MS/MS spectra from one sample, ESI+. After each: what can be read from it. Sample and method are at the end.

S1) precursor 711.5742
711.565:14
709.246:2
652.139:3
651.541:12
629.484:2
445.020:5
427.012:82
367.282:100 C20H40NaO4+
366.129:3
329.242:4
324.906:8
232.982:3
Result: Best ion formula, uncertain: C40H80NaO8+. Elutes at 190 s.

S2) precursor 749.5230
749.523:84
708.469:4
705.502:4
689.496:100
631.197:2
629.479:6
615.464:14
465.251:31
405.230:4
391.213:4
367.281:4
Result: Candidate ion formulas, none certain: C42H74N2O7P+ (80% of fragment height). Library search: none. Elutes at 190 s.

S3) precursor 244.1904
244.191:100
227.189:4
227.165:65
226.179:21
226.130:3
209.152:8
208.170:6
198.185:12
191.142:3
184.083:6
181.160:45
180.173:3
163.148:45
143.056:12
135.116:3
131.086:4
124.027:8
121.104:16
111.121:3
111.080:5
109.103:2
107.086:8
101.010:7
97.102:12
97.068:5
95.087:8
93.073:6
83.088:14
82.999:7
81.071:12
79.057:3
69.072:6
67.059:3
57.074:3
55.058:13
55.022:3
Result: Losses from the precursor: NH3 to 227.165, CH2O2 to 198.185. Candidate ion formulas, none certain: C13H26NO3+ (40% of fragment height). If right, neutral C13H25NO3, [M+H]+. Assuming C13H26NO3+: fragment formulas: 227.165 C13H23O3+, 208.170 C13H22NO+, 198.185 C12H24NO+, 181.160 C12H21O+, 163.148 C12H19+, 135.116 C10H15+, 131.086 C10H11+, 111.080 C7H11O+, 107.086 C8H11+, 81.071 C6H9+. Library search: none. Elutes at 194 s.

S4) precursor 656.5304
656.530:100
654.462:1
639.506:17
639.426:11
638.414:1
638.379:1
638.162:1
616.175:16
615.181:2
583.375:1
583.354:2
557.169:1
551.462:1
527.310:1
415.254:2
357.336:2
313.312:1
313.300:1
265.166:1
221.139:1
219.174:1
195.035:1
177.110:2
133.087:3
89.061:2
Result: Losses from the precursor: NH3 to 639.506. Small ions: 133.087 C6H13O3+. Commonly read as 133.087 (polyethylene glycol unit), though other structures fit. Formula: undetermined. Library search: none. Elutes at 196 s.

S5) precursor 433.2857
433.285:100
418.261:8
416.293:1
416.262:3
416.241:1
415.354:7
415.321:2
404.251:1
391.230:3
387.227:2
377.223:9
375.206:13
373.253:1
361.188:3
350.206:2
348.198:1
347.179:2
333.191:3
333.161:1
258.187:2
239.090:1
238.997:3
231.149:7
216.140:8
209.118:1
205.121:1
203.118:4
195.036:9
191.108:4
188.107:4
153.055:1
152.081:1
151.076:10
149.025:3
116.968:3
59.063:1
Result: Losses from the precursor: NH3 to 416.262, C4H8 to 377.223. Formula: undetermined. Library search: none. Elutes at 197 s.

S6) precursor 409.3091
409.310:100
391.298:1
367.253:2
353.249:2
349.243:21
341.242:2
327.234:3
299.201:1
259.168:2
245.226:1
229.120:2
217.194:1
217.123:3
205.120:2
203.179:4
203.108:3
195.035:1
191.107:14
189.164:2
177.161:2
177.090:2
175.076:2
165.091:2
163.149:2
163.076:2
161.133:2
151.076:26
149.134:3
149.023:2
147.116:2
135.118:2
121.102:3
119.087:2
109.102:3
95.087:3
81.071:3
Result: Small ions: 163.149 C12H19+, 161.133 C12H17+, 135.118 C10H15+, 121.102 C9H13+, 81.071 C6H9+. Candidate ion formulas, none certain: C20H45N2O4S+ (68% of fragment height). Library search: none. Elutes at 199 s.

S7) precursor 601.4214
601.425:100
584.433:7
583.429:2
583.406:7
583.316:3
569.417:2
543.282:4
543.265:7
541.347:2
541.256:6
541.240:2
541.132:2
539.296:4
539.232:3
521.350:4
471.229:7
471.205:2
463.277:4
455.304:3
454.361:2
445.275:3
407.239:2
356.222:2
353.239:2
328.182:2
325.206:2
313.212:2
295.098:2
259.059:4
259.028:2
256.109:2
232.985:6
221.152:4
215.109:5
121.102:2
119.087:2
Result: Best ion formula, uncertain: C40H57O4+. The call may need more than this one scan. Elutes at 200 s.

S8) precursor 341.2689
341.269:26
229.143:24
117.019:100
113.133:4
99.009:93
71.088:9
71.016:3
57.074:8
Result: Composition C20H37O4+; not identified further. Another ion of the same compound would help confirm this. Elutes at 202 s.

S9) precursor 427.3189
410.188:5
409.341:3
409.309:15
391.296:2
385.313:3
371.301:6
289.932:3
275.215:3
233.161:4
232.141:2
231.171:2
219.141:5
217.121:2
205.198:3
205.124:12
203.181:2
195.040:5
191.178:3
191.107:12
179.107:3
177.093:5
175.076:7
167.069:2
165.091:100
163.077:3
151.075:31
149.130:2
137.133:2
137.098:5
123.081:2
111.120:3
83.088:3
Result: Losses from the precursor: H2O to 409.309. Candidate ion formulas, none certain: C26H44NaO3+ (60% of fragment height). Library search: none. Elutes at 202 s.

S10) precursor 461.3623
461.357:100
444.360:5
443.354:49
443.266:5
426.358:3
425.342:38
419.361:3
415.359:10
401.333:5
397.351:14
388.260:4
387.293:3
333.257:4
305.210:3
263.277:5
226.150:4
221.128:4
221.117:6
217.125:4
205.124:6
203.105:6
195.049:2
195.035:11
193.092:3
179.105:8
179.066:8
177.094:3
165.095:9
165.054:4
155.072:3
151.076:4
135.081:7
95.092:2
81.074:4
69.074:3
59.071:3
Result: Losses from the precursor: H2O to 443.354, 2 H2O to 425.342, CH2O2 to 415.359. Small ions: 151.076 C9H11O2+, 135.081 C9H11O+. Formula: undetermined. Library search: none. Elutes at 202 s.

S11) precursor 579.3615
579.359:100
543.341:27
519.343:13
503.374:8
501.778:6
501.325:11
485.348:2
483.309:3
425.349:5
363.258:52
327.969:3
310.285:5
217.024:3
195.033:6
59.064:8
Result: Losses from the precursor: 2 H2O to 543.341, C2H4O2 to 519.343. Formula: undetermined. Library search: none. Elutes at 203 s.

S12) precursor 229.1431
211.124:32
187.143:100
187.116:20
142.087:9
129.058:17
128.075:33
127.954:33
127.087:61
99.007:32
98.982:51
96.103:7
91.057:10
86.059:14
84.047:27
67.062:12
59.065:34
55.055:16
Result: Best ion formula, uncertain: C12H21O4+. This scan alone may not settle the call. Some main peaks are unassigned, so the spectrum may be mixed. Elutes at 204 s.

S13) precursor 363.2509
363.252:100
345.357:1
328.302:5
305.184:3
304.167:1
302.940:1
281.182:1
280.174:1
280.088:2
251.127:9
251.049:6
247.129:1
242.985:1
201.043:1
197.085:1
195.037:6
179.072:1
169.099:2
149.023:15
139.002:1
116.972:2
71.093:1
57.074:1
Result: Composition C20H36NaO4+; not identified further. Elutes at 204 s.

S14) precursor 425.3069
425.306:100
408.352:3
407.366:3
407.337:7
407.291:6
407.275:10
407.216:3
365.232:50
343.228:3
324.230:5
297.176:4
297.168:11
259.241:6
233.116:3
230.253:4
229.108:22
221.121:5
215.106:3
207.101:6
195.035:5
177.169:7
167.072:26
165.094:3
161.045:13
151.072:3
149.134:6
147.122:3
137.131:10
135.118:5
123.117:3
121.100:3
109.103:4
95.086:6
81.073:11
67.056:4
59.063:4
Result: Small ions: 149.134 C11H17+, 135.118 C10H15+, 123.117 C9H15+, 95.086 C7H11+. Formula: undetermined. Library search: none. Elutes at 205 s.

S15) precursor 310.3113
310.311:100 C20H40NO+ precursor
293.284:15 C20H37O+ loss of NH3
293.196:1
275.273:10 C20H35+ loss of H2O + NH3
254.247:1 C16H32NO+ loss of C4H8
240.231:1
212.202:1 C13H26NO+ loss of C7H14
198.184:1
195.035:1
191.179:1
177.164:1
163.150:2
149.133:3 C11H17+
139.112:1 C9H15O+
135.116:3
128.107:1 C7H14NO+
125.133:1 C9H17+
125.098:1
123.117:1 C9H15+
121.101:2 C9H13+
114.092:2 C6H12NO+
111.118:1 C8H15+
111.080:1
109.102:1 C8H13+
107.086:1 C8H11+
100.076:1 C5H10NO+
97.102:2 C7H13+
97.067:1
95.087:2 C7H11+
83.087:3
81.072:2
72.046:1
71.089:1
69.072:3
57.074:2
55.058:2
Result: Likely the lipid FA 20:1 amide (C20H39NO, [M+H]+). Elutes at 206 s.

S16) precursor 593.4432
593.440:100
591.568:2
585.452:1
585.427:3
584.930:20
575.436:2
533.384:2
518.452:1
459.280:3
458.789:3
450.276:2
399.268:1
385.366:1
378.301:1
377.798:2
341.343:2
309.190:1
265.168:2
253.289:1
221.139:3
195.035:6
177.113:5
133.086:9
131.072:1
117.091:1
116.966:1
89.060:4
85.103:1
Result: Small ions: 133.086 C6H13O3+, 89.060 C4H9O2+. Commonly read as 133.086 (polyethylene glycol unit), 89.060 (polyethylene glycol unit), though other structures fit. Formula: undetermined. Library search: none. Elutes at 210 s.

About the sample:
Organism: Homo sapiens
Sample: method: QTOF positive mode; material: white subcutaneous adipose tissue
Project: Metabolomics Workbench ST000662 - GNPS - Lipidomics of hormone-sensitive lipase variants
